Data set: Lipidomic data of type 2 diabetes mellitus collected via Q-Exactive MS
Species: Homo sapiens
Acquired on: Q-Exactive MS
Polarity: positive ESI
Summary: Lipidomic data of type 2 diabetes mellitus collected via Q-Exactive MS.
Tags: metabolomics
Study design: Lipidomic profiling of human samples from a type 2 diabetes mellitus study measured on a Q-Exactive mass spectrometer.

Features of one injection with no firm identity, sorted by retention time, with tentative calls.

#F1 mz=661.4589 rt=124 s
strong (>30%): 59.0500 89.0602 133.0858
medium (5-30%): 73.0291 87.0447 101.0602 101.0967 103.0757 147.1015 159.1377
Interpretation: Low-mass fragments fit 133.0858 C6H13O3+, 103.0757 C5H11O2+, 101.0967 C6H13O+, 101.0602 C5H9O2+, 89.0602 C4H9O2+, 87.0447 C4H7O2+, 73.0291 C3H5O2+. No confident formula. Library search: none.

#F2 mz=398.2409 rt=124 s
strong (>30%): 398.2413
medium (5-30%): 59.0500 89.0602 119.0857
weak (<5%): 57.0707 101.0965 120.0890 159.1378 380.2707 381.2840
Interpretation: [M+Na]+ of C21H33N3O3, probably CC(C)(C)C(=O)Nc1cc(NC(=O)C(C)(C)C)cc(NC(=O)C(C)(C)C)c1. This ion alone may not settle the call. Estimated probability 0.70.
Fragment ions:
  m/z 57.0707 C4H9+ (piece *C(C)(C)C)
  m/z 59.0500 C3H7O+
  m/z 101.0965 C6H13O+
  m/z 119.0857 C9H11+
  m/z 159.1378 C9H19O2+
  m/z 398.2413 precursor

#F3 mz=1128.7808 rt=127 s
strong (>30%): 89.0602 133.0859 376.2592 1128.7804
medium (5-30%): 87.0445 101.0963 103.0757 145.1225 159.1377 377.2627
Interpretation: Low-mass fragments fit 145.1225 C8H17O2+, 133.0859 C6H13O3+, 103.0757 C5H11O2+, 101.0963 C6H13O+, 89.0602 C4H9O2+, 87.0445 C4H7O2+. No confident formula. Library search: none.

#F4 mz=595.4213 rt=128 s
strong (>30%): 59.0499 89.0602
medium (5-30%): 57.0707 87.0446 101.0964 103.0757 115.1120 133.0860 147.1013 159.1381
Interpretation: Low-mass fragments fit 159.1381 C9H19O2+, 133.0860 C6H13O3+, 115.1120 C7H15O+, 103.0757 C5H11O2+, 101.0964 C6H13O+, 89.0602 C4H9O2+, 87.0446 C4H7O2+. No confident formula. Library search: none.

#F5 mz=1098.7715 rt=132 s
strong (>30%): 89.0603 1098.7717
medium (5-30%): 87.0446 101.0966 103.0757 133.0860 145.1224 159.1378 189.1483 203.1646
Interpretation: Best ion formula, uncertain: C53H112NO21+. Estimated probability 0.56.
Fragment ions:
  m/z 87.0446 C4H7O2+
  m/z 89.0603 C4H9O2+
  m/z 101.0966 C6H13O+
  m/z 103.0757 C5H11O2+
  m/z 133.0860 C6H13O3+
  m/z 145.1224 C8H17O2+
  m/z 159.1378 C9H19O2+
  m/z 189.1483 C10H21O3+
  m/z 203.1646 C11H23O3+
  m/z 1098.7717 precursor

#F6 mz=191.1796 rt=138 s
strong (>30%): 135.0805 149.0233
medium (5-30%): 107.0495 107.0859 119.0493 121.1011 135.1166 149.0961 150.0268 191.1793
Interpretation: The ion is C14H23+. May be an in-source fragment. Some main peaks are unassigned, so the spectrum may be mixed.

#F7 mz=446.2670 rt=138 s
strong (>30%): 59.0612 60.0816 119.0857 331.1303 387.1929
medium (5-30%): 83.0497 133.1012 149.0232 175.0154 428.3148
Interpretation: Low-mass fragments fit 133.1012 C10H13+, 119.0857 C9H11+, 83.0497 C5H7O+. No confident formula. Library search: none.

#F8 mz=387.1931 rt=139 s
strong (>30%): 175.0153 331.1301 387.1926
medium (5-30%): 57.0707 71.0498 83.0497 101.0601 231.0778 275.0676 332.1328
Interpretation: Best ion formula, uncertain: C21H27N2O5+. Estimated probability 0.75.
Fragment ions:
  m/z 57.0707 C4H9+
  m/z 71.0498 C4H7O+
  m/z 83.0497 C5H7O+
  m/z 101.0601 C5H9O2+
  m/z 231.0778 C12H11N2O3+
  m/z 275.0676 C13H11N2O5+
  m/z 331.1301 C17H19N2O5+ loss of C4H8
  m/z 387.1926 precursor

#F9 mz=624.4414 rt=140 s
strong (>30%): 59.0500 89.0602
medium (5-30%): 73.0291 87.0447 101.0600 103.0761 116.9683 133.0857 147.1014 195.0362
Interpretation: Low-mass fragments fit 103.0761 C5H11O2+, 101.0600 C5H9O2+, 89.0602 C4H9O2+, 87.0447 C4H7O2+, 73.0291 C3H5O2+. No confident formula. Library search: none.

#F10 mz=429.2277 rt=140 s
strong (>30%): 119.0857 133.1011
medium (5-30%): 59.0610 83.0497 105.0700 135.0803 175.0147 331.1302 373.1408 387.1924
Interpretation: Low-mass fragments fit 133.1011 C10H13+, 119.0857 C9H11+, 105.0700 C8H9+, 83.0497 C5H7O+, 59.0610 C2H7N2+. No confident formula. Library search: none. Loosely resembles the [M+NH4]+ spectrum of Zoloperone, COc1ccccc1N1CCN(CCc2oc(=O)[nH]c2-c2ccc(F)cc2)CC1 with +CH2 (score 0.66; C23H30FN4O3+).

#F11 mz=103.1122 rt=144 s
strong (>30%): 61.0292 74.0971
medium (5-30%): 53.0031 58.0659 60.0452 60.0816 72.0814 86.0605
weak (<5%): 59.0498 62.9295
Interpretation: Low-mass fragments fit 74.0971 C4H12N+, 72.0814 C4H10N+. No confident formula. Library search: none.

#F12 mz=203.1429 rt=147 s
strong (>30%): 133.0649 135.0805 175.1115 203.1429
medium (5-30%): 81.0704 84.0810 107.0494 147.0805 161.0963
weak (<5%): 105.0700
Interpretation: Losses from the precursor: C2H4 to 175.1115, C3H6 to 161.0963, C4H8 to 147.0805, C5H8 to 135.0805. Low-mass fragments fit 147.0805 C10H11O+, 135.0805 C9H11O+, 107.0494 C7H7O+, 105.0700 C8H9+, 81.0704 C6H9+. No confident formula. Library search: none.

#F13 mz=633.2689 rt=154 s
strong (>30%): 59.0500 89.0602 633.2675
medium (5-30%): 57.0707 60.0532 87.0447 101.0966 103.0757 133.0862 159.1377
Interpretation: Tentatively C=CC1=C(C)C(C=c2[nH]c(=Cc3[nH]c(C=C4NC(=O)C(C)=C4CCC(=O)OC)c(CCC(=O)OC)c3C)c(C)c2C=C)=NC1=O or a related isomer (C35H38N4O6, [M+Na]+). This ion alone may not settle the call. Estimated probability 0.51.
Fragment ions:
  m/z 57.0707 C4H9+
  m/z 59.0500 C3H7O+
  m/z 87.0447 C4H7O2+
  m/z 101.0966 C6H13O+
  m/z 103.0757 C5H11O2+
  m/z 159.1377 C9H19O2+
  m/z 633.2675 precursor

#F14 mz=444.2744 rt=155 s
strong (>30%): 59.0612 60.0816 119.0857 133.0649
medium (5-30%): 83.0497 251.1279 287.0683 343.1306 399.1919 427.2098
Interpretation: Low-mass fragments fit 119.0857 C9H11+, 83.0497 C5H7O+. No confident formula. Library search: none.

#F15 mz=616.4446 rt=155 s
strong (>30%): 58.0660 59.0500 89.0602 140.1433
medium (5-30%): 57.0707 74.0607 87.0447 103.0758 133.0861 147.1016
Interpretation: Low-mass fragments fit 147.1016 C7H15O3+, 140.1433 C9H18N+, 133.0861 C6H13O3+, 103.0758 C5H11O2+, 89.0602 C4H9O2+, 87.0447 C4H7O2+, 74.0607 C3H8NO+. No confident formula. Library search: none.
